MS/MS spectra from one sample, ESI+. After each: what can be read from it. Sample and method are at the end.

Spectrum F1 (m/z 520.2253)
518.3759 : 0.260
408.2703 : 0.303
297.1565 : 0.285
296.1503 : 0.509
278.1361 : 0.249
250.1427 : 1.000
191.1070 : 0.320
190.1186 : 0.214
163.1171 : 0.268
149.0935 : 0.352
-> No formula scored well. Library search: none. RT 512 s.

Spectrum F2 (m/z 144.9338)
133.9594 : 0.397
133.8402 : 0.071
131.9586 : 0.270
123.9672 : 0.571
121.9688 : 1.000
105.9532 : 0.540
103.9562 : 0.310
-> Likely inorganic or metal-containing ion. (p = 0.80). RT 515 s.

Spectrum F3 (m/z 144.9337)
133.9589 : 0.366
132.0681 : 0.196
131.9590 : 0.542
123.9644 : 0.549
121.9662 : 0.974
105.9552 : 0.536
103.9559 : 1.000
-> Likely inorganic or metal-containing ion. (p = 0.80). RT 516 s.

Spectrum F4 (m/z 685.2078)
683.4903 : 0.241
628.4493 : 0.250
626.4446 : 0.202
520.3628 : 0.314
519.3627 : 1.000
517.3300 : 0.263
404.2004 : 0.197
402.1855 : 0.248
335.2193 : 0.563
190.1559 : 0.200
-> No formula scored well. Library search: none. RT 517 s.

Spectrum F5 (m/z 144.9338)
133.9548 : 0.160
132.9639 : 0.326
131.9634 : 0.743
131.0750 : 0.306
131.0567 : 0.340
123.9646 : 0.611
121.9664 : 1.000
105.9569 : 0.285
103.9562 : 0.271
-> Likely inorganic or metal-containing ion. (p = 0.80). RT 517 s.

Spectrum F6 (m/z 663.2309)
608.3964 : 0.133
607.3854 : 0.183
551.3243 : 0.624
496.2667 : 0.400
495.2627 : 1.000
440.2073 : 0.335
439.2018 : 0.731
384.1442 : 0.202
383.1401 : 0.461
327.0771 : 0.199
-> No formula scored well. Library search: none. RT 520 s.

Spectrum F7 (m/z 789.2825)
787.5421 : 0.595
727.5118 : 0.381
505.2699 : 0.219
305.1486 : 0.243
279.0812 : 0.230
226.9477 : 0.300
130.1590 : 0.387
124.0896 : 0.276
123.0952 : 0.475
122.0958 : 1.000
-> Small ions: 130.1590 C8H20N+. No formula scored well. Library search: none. RT 529 s.

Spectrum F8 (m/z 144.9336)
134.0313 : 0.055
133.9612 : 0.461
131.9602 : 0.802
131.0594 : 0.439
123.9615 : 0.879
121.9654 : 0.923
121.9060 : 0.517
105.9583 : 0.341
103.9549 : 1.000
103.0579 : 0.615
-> Likely inorganic or metal-containing ion. (p = 0.80). RT 534 s.

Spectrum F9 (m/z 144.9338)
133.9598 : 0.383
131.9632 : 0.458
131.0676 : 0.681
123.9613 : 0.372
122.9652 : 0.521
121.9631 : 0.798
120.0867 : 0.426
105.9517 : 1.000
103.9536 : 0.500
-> Likely inorganic or metal-containing ion. (p = 0.80). RT 535 s.

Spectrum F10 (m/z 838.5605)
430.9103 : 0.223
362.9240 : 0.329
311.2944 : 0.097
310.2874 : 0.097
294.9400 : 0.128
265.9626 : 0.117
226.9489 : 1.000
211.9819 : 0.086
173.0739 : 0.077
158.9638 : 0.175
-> Ion formula probably C46H81NO10P+. (p = 0.58). RT 543 s.
Peak formulas, by exact mass: 311.2944: C20H39O2+

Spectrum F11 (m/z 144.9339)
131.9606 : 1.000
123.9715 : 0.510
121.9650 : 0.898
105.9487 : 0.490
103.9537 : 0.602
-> Likely inorganic or metal-containing ion. (p = 0.80). RT 551 s.

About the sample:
Instrument: maXis
Material: natural product library compound MLS001049111
Method: Bruker maXis qTOF, positive ESI, C18 reversed phase LC-MS/MS
Run type: standard
Title: NIH Natural Products Library
Accession: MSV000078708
